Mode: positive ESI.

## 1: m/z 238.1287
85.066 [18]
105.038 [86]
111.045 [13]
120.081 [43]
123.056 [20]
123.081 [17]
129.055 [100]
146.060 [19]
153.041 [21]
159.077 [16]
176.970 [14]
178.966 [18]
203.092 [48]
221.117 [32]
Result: Ion formula probably C9H20NO6+. Elutes at 1.7 min.
Peaks:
85.066: C5H9O+
111.045: C6H7O2+
123.081: C8H11O+
129.055: C6H9O3+
203.092: C9H15O5+

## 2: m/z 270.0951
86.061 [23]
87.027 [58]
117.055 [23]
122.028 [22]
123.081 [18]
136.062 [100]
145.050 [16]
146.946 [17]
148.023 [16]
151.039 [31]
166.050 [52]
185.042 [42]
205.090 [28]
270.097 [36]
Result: Ion formula probably C10H17NNaO6+. Another ion of the same compound would help confirm this. Elutes at 1.7 min.

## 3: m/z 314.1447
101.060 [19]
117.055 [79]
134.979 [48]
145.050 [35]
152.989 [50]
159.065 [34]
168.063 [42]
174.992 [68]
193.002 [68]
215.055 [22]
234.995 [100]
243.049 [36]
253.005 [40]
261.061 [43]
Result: Ion formula probably C11H24NO9+. Elutes at 1.7 min.

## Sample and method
Organism or sample type: Fusarium fujikuroi
Mass spectrometer: Q Exactive
Medium: high-nitrogen ICI medium (60 mM NH4NO3)
Treatment: unconditioned medium control
Material: culture extract
Study: Fusarium
MassIVE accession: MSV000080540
